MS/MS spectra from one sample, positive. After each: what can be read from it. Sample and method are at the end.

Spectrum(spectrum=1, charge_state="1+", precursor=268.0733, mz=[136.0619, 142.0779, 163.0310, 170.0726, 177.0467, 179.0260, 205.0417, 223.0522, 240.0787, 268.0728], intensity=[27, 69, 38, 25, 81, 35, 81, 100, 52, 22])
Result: Precursor loses CH3NO to 223.0522. Formula candidates: C12H15NO4P+ (score 0.31, explains 82%). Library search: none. RT = 145 s

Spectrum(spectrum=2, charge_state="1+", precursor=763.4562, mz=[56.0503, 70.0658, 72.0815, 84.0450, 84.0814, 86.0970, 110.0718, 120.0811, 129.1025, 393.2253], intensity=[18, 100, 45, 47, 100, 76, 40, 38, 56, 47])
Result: Small ions: 120.0811 C8H10N+, 110.0718 C5H8N3+, 86.0970 C5H12N+, 84.0814 C5H10N+, 84.0450 C4H6NO+, 72.0815 C4H10N+, 70.0658 C4H8N+, 56.0503 C3H6N+. No confident formula. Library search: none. RT = 151 s

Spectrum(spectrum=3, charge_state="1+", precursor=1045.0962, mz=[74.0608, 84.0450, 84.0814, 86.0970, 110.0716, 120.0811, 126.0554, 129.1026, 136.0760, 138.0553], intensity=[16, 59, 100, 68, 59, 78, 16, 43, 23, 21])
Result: Small ions: 138.0553 C7H8NO2+, 136.0760 C8H10NO+, 129.1026 C6H13N2O+, 126.0554 C6H8NO2+, 120.0811 C8H10N+, 110.0716 C5H8N3+, 86.0970 C5H12N+, 84.0814 C5H10N+, 84.0450 C4H6NO+, 74.0608 C3H8NO+. No confident formula. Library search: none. RT = 354 s

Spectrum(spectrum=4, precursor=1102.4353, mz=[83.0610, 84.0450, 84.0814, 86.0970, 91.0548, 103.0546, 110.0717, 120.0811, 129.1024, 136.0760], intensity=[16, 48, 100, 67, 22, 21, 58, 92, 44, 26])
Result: Small ions: 120.0811 C8H10N+, 110.0717 C5H8N3+, 103.0546 C8H7+, 91.0548 C7H7+, 86.0970 C5H12N+, 84.0814 C5H10N+, 84.0450 C4H6NO+, 83.0610 C4H7N2+. No confident formula. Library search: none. RT = 148 s

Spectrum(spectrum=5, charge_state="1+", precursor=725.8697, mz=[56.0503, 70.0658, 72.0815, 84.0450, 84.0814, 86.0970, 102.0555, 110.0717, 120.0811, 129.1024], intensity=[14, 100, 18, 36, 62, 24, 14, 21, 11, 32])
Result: Small ions: 120.0811 C8H10N+, 110.0717 C5H8N3+, 102.0555 C4H8NO2+, 86.0970 C5H12N+, 84.0814 C5H10N+, 84.0450 C4H6NO+, 72.0815 C4H10N+, 70.0658 C4H8N+, 56.0503 C3H6N+. No confident formula. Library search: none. RT = 134 s

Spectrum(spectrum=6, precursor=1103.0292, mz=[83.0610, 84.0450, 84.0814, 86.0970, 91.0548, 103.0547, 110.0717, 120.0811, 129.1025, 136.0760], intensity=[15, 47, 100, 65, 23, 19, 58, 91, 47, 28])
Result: Small ions: 136.0760 C8H10NO+, 120.0811 C8H10N+, 110.0717 C5H8N3+, 103.0547 C8H7+, 91.0548 C7H7+, 86.0970 C5H12N+, 84.0814 C5H10N+, 84.0450 C4H6NO+, 83.0610 C4H7N2+. No confident formula. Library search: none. RT = 148 s

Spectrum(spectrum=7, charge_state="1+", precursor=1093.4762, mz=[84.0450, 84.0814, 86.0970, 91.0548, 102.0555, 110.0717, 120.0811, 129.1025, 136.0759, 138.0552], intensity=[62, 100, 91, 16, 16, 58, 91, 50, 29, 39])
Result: Small ions: 120.0811 C8H10N+, 110.0717 C5H8N3+, 102.0555 C4H8NO2+, 91.0548 C7H7+, 86.0970 C5H12N+, 84.0814 C5H10N+, 84.0450 C4H6NO+. No confident formula. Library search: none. RT = 154 s

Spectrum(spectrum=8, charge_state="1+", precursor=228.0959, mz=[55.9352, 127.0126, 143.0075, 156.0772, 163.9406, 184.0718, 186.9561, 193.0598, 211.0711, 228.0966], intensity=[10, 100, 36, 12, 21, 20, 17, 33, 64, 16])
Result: Precursor loses NH3 to 211.0711, H2O + NH3 to 193.0598. Small ions: 156.0772 C6H10N3O2+. No confident formula. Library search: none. RT = 139 s

Spectrum(spectrum=9, charge_state="1+", precursor=566.3204, mz=[60.0814, 67.0551, 71.0736, 86.0970, 104.1074, 125.0001, 146.9819, 184.0735, 507.2481, 566.3221], intensity=[7, 4, 5, 32, 100, 4, 14, 17, 46, 23], ann=["C3H10N+", "", "", "C5H12N+", "C5H14NO+", "", "C2H5NaO4P+", "", "C25H41NaO7P+", "C28H50NNaO7P+ precursor"])
Result: Ion C28H50NNaO7P+, likely [M+Na]+ of C28H50NO7P; structure open. RT = 175 s

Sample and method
Organism: Mus musculus
Mass spectrometer: Q Exactive Plus
Sample: treatment: influenza A virus infection; material: lung tissue; method: C8 reverse phase, positive polarity, ddMS2, Q Exactive Plus; health: influenza; latitude and longitude as deposited: 35.19 N, 97.44 W; extract: methanol-water then dichloromethane-methanol
Data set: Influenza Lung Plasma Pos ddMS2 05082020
